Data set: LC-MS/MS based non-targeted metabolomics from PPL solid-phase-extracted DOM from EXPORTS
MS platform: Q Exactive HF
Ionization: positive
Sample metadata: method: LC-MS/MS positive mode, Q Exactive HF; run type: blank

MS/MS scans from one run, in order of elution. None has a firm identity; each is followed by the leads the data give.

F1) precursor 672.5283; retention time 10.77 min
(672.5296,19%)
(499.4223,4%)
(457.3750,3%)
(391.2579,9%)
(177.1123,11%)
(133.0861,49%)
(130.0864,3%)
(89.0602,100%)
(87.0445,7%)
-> Main product ions: 177.1123 C8H17O4+, 133.0861 C6H13O3+, 89.0602 C4H9O2+. [M+NH4]+ of C34H70O11; probably CCCCCCCCCCCCCCOCCOCCOCCOCCOCCOCCOCCOCCOCCOCCO or a near isomer.
Ranked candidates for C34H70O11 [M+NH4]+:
- CCCCCCCCCCCCCCOCCOCCOCCOCCOCCOCCOCCOCCOCCOCCO (0.73)
- something else (0.27)

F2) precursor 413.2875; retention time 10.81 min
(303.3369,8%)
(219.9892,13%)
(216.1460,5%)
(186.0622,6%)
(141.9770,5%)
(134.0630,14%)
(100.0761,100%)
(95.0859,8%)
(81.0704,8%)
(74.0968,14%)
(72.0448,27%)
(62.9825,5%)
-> Ion formula C21H42NaO6+; adduct and structure open. This ion alone may not settle the call.

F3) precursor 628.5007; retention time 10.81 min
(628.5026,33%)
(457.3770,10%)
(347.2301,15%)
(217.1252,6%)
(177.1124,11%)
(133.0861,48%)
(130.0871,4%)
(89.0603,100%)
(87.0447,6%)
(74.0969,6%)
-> Fragments: 177.1124 C8H17O4+, 133.0861 C6H13O3+, 89.0603 C4H9O2+. Tentatively CCCCCCCCCCCCCCOCCOCCOCCOCCOCCOCCOCCOCCOCCO or a related isomer (C32H66O10, [M+NH4]+).
Ranked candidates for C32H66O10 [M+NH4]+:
- CCCCCCCCCCCCCCOCCOCCOCCOCCOCCOCCOCCOCCOCCO (0.64)
- something else (0.36)

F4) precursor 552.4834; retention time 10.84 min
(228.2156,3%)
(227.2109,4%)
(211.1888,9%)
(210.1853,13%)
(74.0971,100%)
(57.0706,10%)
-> Best ion formula, uncertain: C30H66NO7+. This spectrum alone may not be enough to confirm it.

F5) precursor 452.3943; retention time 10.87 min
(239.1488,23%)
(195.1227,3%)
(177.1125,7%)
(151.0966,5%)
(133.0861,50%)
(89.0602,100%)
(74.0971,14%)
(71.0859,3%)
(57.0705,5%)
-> [M+NH4]+ of C24H50O6; probably CCCCCCCCCCCCCCOCCOCCOCCOCCOCCO or a near isomer.
Ranked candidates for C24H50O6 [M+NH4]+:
- CCCCCCCCCCCCCCOCCOCCOCCOCCOCCO (0.74)
- something else (0.26)

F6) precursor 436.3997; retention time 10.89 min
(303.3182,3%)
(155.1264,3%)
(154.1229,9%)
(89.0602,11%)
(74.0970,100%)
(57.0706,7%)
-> Ion formula C24H54NO5+; adduct and structure open. A better scan would help confirm this.

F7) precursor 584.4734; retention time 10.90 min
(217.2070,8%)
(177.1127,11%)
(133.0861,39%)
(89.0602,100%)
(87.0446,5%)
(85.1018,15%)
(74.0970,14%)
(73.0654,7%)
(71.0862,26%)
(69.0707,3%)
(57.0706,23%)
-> Fragment formulas: 133.0861 C6H13O3+, 89.0602 C4H9O2+, 71.0862 C5H11+. Tentatively CCCCCCCCCCCCCCOCCOCCOCCOCCOCCOCCOCCOCCO or a related isomer (C30H62O9, [M+NH4]+).
Ranked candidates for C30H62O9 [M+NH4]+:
- CCCCCCCCCCCCCCOCCOCCOCCOCCOCCOCCOCCOCCO (0.60)
- something else (0.40)

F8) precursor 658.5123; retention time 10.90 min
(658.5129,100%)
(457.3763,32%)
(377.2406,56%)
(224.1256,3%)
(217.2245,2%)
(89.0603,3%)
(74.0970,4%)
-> By mass alone: 89.0603 C4H9O2+, 74.0970 C4H12N+. No confident formula. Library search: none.

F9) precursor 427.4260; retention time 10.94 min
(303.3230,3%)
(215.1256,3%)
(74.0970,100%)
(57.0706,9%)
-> Best ion formula, uncertain: C26H55N2O2+. A better scan would help confirm this.

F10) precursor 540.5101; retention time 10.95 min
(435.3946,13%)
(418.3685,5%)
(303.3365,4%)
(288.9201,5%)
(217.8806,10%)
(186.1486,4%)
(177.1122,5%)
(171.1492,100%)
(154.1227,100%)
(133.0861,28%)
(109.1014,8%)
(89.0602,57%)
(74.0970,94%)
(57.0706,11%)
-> By mass alone: 171.1492 C9H19N2O+, 154.1227 C9H16NO+, 74.0970 C4H12N+. No confident formula. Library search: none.

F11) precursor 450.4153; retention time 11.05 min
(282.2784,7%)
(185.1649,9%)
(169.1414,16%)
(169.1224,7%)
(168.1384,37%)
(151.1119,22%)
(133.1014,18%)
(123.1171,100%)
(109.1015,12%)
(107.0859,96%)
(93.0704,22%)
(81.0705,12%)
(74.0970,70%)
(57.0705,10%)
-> By mass alone: 123.1171 C9H15+, 107.0859 C8H11+, 74.0970 C4H12N+. No confident formula. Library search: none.

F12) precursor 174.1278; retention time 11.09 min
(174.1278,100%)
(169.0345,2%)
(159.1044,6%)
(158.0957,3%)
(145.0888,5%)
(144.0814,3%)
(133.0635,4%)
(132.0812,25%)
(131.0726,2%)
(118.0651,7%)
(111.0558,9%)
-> Mass differences fit C3H6 to 132.0812, C4H8 to 118.0651. Likely 2,2,4-Trimethyl-1,2-dihydroquinoline, CC1=CC(C)(C)Nc2ccccc21 (C12H15N, [M+H]+).
Ranked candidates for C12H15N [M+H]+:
- 2,2,4-Trimethyl-1,2-dihydroquinoline, CC1=CC(C)(C)Nc2ccccc21 (0.84)
- something else (0.16)

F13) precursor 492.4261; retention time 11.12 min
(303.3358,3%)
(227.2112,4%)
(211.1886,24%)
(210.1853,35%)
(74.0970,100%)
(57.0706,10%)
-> Best ion formula, uncertain: C27H58NO6+. This ion alone may not settle the call.

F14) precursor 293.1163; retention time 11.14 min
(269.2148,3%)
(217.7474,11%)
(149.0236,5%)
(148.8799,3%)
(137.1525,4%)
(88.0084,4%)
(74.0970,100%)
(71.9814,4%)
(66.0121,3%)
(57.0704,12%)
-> By mass alone: 74.0970 C4H12N+, 57.0704 C4H9+. Formula candidates: C11H21N2O5S+, score 0.30. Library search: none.

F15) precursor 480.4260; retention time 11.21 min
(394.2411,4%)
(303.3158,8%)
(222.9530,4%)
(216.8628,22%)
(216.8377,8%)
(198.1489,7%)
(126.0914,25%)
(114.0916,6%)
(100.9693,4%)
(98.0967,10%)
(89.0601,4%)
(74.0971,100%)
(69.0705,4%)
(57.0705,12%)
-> Best ion formula, uncertain: C26H58NO6+. Class: Organooxygen compounds. A better scan would help confirm this.

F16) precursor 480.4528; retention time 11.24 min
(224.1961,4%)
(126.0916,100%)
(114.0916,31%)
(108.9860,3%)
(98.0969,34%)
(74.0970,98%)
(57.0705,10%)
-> By mass alone: 126.0916 C7H12NO+, 98.0969 C6H12N+, 74.0970 C4H12N+. Formula candidates: C29H58N3O2+, score 0.55. Top candidate: [M+H]+ of C29H57N3O2. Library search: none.

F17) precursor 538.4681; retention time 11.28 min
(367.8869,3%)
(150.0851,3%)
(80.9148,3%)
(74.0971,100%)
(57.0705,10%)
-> Best ion formula, uncertain: C29H64NO7+. A better scan would help confirm this.

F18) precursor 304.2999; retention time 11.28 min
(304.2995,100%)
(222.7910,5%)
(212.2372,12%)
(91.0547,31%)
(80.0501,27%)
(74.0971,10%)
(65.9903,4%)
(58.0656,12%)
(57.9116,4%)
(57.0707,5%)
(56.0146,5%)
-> Tentatively Benzododecinium, CCCCCCCCCCCC[N+](C)(C)Cc1ccccc1 or a related isomer (C21H38N, [M]+).
Ranked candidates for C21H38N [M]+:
- Benzododecinium, CCCCCCCCCCCC[N+](C)(C)Cc1ccccc1 (0.68)
- Cetylpyridinium, CCCCCCCCCCCCCCCC[n+]1ccccc1 (0.06)
- something else (0.26)

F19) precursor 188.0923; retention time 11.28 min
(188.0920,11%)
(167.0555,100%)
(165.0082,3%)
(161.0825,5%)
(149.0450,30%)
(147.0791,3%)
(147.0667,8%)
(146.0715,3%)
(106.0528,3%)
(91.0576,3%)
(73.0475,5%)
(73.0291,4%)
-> Reads as siloxane background ion.

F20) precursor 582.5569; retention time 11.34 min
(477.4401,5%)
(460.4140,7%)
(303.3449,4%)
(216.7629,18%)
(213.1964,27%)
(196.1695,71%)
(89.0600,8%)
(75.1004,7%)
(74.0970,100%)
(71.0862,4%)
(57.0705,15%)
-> By mass alone: 89.0600 C4H9O2+, 74.0970 C4H12N+, 57.0705 C4H9+. No confident formula. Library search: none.

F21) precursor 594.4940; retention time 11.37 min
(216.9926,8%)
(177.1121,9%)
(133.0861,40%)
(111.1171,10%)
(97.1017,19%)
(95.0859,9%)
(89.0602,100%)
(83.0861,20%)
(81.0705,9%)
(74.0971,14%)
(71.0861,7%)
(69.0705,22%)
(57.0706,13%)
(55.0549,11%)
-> Tentatively CCCCCCCCC=CCCCCCCCCOCCOCCOCCOCCOCCOCCOCCO or a related isomer (C32H64O8, [M+NH4]+). Class: Organooxygen compounds.
Ranked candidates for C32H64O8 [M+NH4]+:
- CCCCCCCCC=CCCCCCCCCOCCOCCOCCOCCOCCOCCOCCO (0.61)
- something else (0.39)

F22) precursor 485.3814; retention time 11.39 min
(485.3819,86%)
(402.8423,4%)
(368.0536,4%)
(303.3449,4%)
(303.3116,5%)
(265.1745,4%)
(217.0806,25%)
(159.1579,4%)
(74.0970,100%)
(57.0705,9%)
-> Ion formula C26H54NaO6+; adduct and structure open. This ion alone may not settle the call. Much of the strong signal is not assigned to this ion.

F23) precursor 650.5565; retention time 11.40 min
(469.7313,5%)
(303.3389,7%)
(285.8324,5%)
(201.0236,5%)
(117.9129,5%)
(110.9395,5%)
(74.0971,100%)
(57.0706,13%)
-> By mass alone: 74.0971 C4H12N+. Formula candidates: C36H76NO8+, score 0.26. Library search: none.

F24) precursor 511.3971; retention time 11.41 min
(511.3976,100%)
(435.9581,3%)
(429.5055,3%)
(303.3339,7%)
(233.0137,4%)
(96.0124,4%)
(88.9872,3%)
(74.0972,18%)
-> Ion formula C28H56NaO6+; adduct and structure open. This ion alone may not settle the call.

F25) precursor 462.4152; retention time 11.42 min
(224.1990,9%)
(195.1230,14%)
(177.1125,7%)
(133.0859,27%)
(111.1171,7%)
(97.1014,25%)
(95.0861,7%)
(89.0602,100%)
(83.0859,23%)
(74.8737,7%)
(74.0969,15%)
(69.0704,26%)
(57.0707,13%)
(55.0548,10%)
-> Tentatively 2-[2-[2-(2-octadec-9-enoxyethoxy)ethoxy]ethoxy]ethanol, CCCCCCCCC=CCCCCCCCCOCCOCCOCCOCCO or a related isomer (C26H52O5, [M+NH4]+).
Ranked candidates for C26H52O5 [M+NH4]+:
- 2-[2-[2-(2-octadec-9-enoxyethoxy)ethoxy]ethoxy]ethanol, CCCCCCCCC=CCCCCCCCCOCCOCCOCCOCCO (0.62)
- something else (0.38)

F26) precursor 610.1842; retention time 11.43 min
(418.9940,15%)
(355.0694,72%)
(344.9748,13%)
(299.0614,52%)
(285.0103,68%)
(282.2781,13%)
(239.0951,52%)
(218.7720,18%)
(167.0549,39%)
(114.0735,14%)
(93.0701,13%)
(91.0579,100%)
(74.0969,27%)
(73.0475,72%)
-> Reads as siloxane background ion.

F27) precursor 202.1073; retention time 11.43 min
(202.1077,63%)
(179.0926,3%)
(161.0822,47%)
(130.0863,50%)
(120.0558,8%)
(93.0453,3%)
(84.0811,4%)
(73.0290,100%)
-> Ion formula C9H16NO4+; adduct and structure open. A better scan would help confirm this.

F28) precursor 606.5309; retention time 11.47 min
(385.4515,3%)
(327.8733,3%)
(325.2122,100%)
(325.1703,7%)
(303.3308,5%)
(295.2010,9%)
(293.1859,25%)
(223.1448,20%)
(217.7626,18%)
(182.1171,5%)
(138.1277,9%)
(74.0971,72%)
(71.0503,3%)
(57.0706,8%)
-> By mass alone: 138.1277 C9H16N+, 74.0971 C4H12N+. No confident formula. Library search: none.

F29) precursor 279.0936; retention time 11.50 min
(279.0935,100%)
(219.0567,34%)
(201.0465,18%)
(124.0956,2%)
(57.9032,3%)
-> Mass differences fit C6H6 to 201.0465. Best structure, with high confidence: Triphenylphosphine oxide, O=P(c1ccccc1)(c1ccccc1)c1ccccc1 (C18H15OP, [M+H]+).
